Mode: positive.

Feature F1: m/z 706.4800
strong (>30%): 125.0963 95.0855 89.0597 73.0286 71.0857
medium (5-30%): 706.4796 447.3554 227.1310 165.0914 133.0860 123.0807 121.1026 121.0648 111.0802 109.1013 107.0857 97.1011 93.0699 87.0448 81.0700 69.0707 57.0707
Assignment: Small ions: 109.1013 C8H13+, 107.0857 C8H11+, 97.1011 C7H13+, 95.0855 C7H11+, 93.0699 C7H9+, 89.0597 C4H9O2+, 87.0448 C4H7O2+, 81.0700 C6H9+, 73.0286 C3H5O2+, 71.0857 C5H11+, 69.0707 C5H9+, 57.0707 C4H9+. Retention time: 5.5 min.

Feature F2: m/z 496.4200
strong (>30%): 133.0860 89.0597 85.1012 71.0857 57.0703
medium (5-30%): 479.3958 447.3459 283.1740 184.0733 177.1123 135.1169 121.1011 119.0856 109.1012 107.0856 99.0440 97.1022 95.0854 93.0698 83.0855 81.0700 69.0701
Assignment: Tentatively 3,6,9,12,15,18-Hexaoxadotriacontan-1-ol, CCCCCCCCCCCCCCOCCOCCOCCOCCOCCOCCO or a related isomer (C26H54O7, [M+NH4]+). Likely class: Organooxygen compounds. Confidence 0.63. Retention time: 5.5 min.
Annotated peaks: 479.3958 = C26H55O7+ (loss of NH3) | 283.1740 = C12H27O7+ | 135.1169 = C10H15+ | 121.1011 = C9H13+ | 119.0856 = C9H11+ | 109.1012 = C8H13+ | 107.0856 = C8H11+ | 99.0440 = C5H7O2+ | 97.1022 = C7H13+ | 95.0854 = C7H11+ | 93.0698 = C7H9+ | 85.1012 = C6H13+ | 83.0855 = C6H11+ | 81.0700 = C6H9+ | 71.0857 = C5H11+ | 69.0701 = C5H9+ | 57.0703 = C4H9+
Ranked candidates for C26H54O7 [M+NH4]+: 3,6,9,12,15,18-Hexaoxadotriacontan-1-ol, CCCCCCCCCCCCCCOCCOCCOCCOCCOCCOCCO, p=0.63 | other, p=0.37

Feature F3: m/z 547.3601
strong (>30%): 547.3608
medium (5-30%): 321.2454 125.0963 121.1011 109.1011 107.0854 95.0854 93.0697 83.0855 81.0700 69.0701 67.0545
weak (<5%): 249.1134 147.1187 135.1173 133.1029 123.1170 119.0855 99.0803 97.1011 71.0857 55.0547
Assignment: Tentative composition C27H56KO8+. Another ion of the same compound would help confirm this. Confidence 0.72. Retention time: 5.5 min.
Annotated peaks: 547.3608 = C27H56KO8+ precursor | 135.1173 = C10H15+ | 123.1170 = C9H15+ | 121.1011 = C9H13+ | 119.0855 = C9H11+ | 109.1011 = C8H13+ | 107.0854 = C8H11+ | 99.0803 = C6H11O+ | 97.1011 = C7H13+ | 95.0854 = C7H11+ | 93.0697 = C7H9+ | 83.0855 = C6H11+ | 81.0700 = C6H9+ | 71.0857 = C5H11+ | 69.0701 = C5H9+ | 67.0545 = C5H7+ | 55.0547 = C4H7+

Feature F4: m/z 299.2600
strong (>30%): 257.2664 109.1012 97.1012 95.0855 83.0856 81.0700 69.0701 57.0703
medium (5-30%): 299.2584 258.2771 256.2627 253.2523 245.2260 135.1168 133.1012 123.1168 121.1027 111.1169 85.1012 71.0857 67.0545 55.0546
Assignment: Ion formula C18H35O3+; adduct and structure open. Confidence 1.00. Retention time: 5.5 min.
Annotated peaks: 299.2584 = C18H35O3+ precursor | 253.2523 = C17H33O+ (loss of CH2O2) | 245.2260 = C18H29+ (loss of 3 H2O) | 135.1168 = C10H15+ (loss of C8H20O3) | 133.1012 = C10H13+ (loss of C8H22O3) | 123.1168 = C9H15+ (loss of C9H20O3) | 111.1169 = C8H15+ (loss of C10H20O3) | 109.1012 = C8H13+ (loss of C10H22O3) | 97.1012 = C7H13+ | 95.0855 = C7H11+ | 85.1012 = C6H13+ | 83.0856 = C6H11+ | 81.0700 = C6H9+ | 71.0857 = C5H11+ | 69.0701 = C5H9+ | 67.0545 = C5H7+ | 57.0703 = C4H9+ | 55.0546 = C4H7+
Ranked candidates: FA 18:1+1O, CCCCCCCCC1OC1CCCCCCCC(=O)O as [M+H]+, p=0.11 | 6,7-dihydroxyoctadecanoic acid, CCCCCCCCCCCC(O)C(O)CCCCC(=O)O as [M+H-H2O]+, p=0.04 | 2,12-dihydroxyoctadecanoic acid, CCCCCCC(O)CCCCCCCCCC(O)C(=O)O as [M+H-H2O]+, p=0.04 | other, p=0.81

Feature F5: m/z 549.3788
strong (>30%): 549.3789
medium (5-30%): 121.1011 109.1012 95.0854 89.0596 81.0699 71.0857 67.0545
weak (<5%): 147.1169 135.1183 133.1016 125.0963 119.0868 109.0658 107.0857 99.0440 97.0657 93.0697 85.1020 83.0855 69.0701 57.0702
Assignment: Tentative formulas, best first: C32H53O7+, score 0.69. Top candidate: [M+H]+ of C32H52O7. Assuming C32H53O7+: peaks explained: 147.1169 C11H15+, 133.1016 C10H13+, 121.1011 C9H13+, 109.1012 C8H13+, 109.0658 C7H9O+, 107.0857 C8H11+, 99.0440 C5H7O2+, 97.0657 C6H9O+, 95.0854 C7H11+, 93.0697 C7H9+, 85.1020 C6H13+, 83.0855 C6H11+, 81.0699 C6H9+, 71.0857 C5H11+, 69.0701 C5H9+, 67.0545 C5H7+, 57.0702 C4H9+. Retention time: 5.5 min.

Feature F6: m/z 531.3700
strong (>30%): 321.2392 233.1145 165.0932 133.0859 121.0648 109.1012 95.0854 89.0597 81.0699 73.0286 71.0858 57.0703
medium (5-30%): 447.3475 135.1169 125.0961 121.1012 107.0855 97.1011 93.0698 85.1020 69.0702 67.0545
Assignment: Tentative composition C28H52NO8+. What was isolated is the M+1 isotope of that ion. Confidence 0.52. Retention time: 5.5 min.

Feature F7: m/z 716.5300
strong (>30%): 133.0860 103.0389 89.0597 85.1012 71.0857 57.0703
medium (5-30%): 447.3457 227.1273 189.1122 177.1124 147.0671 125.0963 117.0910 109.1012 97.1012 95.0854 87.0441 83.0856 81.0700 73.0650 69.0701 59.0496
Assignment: Small ions: 109.1012 C8H13+, 103.0389 C4H7O3+, 97.1012 C7H13+, 95.0854 C7H11+, 89.0597 C4H9O2+, 87.0441 C4H7O2+, 85.1012 C6H13+, 83.0856 C6H11+, 81.0700 C6H9+, 71.0857 C5H11+, 69.0701 C5H9+, 59.0496 C3H7O+, 57.0703 C4H9+. Tentative formulas, best first: C39H74NO10+, score 0.37. Retention time: 5.5 min.

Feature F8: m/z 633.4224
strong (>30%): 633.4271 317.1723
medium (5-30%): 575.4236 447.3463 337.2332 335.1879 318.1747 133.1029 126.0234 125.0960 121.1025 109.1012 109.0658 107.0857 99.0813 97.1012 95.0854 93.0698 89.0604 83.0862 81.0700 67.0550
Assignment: Small ions: 109.1012 C8H13+, 109.0658 C7H9O+, 107.0857 C8H11+, 99.0813 C6H11O+, 97.1012 C7H13+, 95.0854 C7H11+, 93.0698 C7H9+, 89.0604 C4H9O2+, 83.0862 C6H11+, 81.0700 C6H9+, 67.0550 C5H7+. Retention time: 5.5 min.

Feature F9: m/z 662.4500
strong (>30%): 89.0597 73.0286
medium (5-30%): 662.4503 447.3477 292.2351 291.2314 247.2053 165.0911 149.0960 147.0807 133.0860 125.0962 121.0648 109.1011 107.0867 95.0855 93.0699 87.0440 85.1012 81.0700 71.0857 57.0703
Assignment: Tentatively CCCCCCCCCc1ccc(OCCOCCOCCOCCOCCOCCOCCOCCOCCC(=O)O)cc1 or a related isomer (C34H60O11, [M+NH4]+). Confidence 0.51. Retention time: 5.5 min.
Annotated peaks: 662.4503 = C34H64NO11+ precursor | 291.2314 = C19H31O2+ | 247.2053 = C17H27O+ | 165.0911 = C10H13O2+ | 149.0960 = C10H13O+ | 147.0807 = C10H11O+ | 133.0860 = C6H13O3+ | 121.0648 = C8H9O+ | 109.1011 = C8H13+ | 95.0855 = C7H11+ | 93.0699 = C7H9+ | 89.0597 = C4H9O2+ | 87.0440 = C4H7O2+ | 85.1012 = C6H13+ | 81.0700 = C6H9+ | 73.0286 = C3H5O2+ | 71.0857 = C5H11+ | 57.0703 = C4H9+
Ranked candidates for C34H60O11 [M+NH4]+: CCCCCCCCCc1ccc(OCCOCCOCCOCCOCCOCCOCCOCCOCCC(=O)O)cc1, p=0.35 | CCCCCCCCCc1ccc(OCCOCCOCCOCCOCCOCCOCCOCCOCC(=O)OC)cc1, p=0.07 | other, p=0.58

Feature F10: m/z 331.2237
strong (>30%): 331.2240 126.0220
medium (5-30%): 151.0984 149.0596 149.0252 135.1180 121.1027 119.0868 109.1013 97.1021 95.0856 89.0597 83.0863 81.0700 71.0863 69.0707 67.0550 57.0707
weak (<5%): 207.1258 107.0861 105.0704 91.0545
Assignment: Ion formula C19H32NaO3+; adduct and structure open. Another ion of the same compound would help confirm this. Confidence 0.94. Retention time: 5.5 min.
Annotated peaks: 331.2240 = C19H32NaO3+ precursor | 149.0596 = C9H9O2+ (loss of C10H23NaO) | 109.1013 = C8H13+ | 107.0861 = C8H11+ | 105.0704 = C8H9+ | 97.1021 = C7H13+ | 95.0856 = C7H11+ | 91.0545 = C7H7+ | 83.0863 = C6H11+ | 81.0700 = C6H9+ | 71.0863 = C5H11+ | 69.0707 = C5H9+ | 67.0550 = C5H7+ | 57.0707 = C4H9+

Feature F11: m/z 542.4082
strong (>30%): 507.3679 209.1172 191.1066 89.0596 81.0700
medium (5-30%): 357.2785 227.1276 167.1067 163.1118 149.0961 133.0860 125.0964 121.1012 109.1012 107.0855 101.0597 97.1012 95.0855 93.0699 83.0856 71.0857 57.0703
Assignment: Small ions: 121.1012 C9H13+, 109.1012 C8H13+, 107.0855 C8H11+, 97.1012 C7H13+, 95.0855 C7H11+, 93.0699 C7H9+, 89.0596 C4H9O2+, 83.0856 C6H11+, 81.0700 C6H9+, 71.0857 C5H11+, 57.0703 C4H9+. Tentative formulas, best first: C30H56NO7+, score 0.20. Retention time: 5.5 min.

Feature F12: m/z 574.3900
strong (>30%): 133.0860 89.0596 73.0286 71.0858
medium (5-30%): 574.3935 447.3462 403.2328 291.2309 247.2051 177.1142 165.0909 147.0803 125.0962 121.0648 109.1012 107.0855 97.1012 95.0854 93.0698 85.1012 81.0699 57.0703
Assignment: Tentatively CCCCCCCCCc1ccc(OCCOCCOCCOCCOCCOCCOCCC(=O)O)cc1 or a related isomer (C30H52O9, [M+NH4]+). Confidence 0.52. Retention time: 5.5 min.
Annotated peaks: 574.3935 = C30H56NO9+ precursor | 447.3462 = C28H47O4+ (loss of C2H9NO5) | 403.2328 = C20H35O8+ (loss of C10H21NO) | 291.2309 = C19H31O2+ | 247.2051 = C17H27O+ | 177.1142 = C11H15NO+• | 165.0909 = C10H13O2+ | 147.0803 = C10H11O+ | 133.0860 = C6H13O3+ | 121.0648 = C8H9O+ | 109.1012 = C8H13+ | 107.0855 = C8H11+ | 97.1012 = C7H13+ | 95.0854 = C7H11+ | 93.0698 = C7H9+ | 89.0596 = C4H9O2+ | 85.1012 = C6H13+ | 81.0699 = C6H9+ | 73.0286 = C3H5O2+ | 71.0858 = C5H11+ | 57.0703 = C4H9+
Ranked candidates for C30H52O9 [M+NH4]+: CCCCCCCCCc1ccc(OCCOCCOCCOCCOCCOCCOCCC(=O)O)cc1, p=0.21 | CCCCCCCCCc1ccc(OCCOCCOCCOCCOCCOCCOCCOC=O)cc1 (in silico), p=0.05 | other, p=0.74

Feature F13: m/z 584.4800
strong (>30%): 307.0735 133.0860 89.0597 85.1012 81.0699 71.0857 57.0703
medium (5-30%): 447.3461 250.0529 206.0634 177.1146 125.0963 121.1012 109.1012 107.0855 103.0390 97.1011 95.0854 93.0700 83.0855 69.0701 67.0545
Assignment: Small ions: 121.1012 C9H13+, 109.1012 C8H13+, 107.0855 C8H11+, 103.0390 C4H7O3+, 97.1011 C7H13+, 95.0854 C7H11+, 93.0700 C7H9+, 89.0597 C4H9O2+, 85.1012 C6H13+, 83.0855 C6H11+, 81.0699 C6H9+, 71.0857 C5H11+, 69.0701 C5H9+, 67.0545 C5H7+, 57.0703 C4H9+. Retention time: 5.5 min.

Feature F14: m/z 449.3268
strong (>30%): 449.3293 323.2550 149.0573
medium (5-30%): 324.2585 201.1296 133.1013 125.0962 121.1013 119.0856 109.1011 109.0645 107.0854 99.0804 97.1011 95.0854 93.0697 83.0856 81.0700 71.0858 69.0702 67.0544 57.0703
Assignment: Small ions: 133.1013 C10H13+, 121.1013 C9H13+, 119.0856 C9H11+, 109.1011 C8H13+, 107.0854 C8H11+, 97.1011 C7H13+, 95.0854 C7H11+, 93.0697 C7H9+, 83.0856 C6H11+, 81.0700 C6H9+, 71.0858 C5H11+, 69.0702 C5H9+, 67.0544 C5H7+, 57.0703 C4H9+. Retention time: 5.5 min.

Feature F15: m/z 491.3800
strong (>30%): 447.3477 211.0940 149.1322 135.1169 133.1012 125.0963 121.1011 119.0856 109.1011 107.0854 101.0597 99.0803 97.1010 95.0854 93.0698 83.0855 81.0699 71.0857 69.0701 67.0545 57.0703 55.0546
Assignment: Small ions: 149.1322 C11H17+, 135.1169 C10H15+, 133.1012 C10H13+, 121.1011 C9H13+, 119.0856 C9H11+, 109.1011 C8H13+, 107.0854 C8H11+, 97.1010 C7H13+, 95.0854 C7H11+, 93.0698 C7H9+, 83.0855 C6H11+, 81.0699 C6H9+, 71.0857 C5H11+, 69.0701 C5H9+, 67.0545 C5H7+, 57.0703 C4H9+, 55.0546 C4H7+. Tentative formulas, best first: C24H51N4O6+, score 0.41. Retention time: 5.5 min.

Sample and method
Source: Homo sapiens
Instrument: Q Exactive
Preparation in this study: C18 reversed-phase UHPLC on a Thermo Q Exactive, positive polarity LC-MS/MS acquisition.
Method: C18 RP-UHPLC, positive mode, Q Exactive
Material: feces
Dataset: ONR HumanStudy
Tags: Sleep
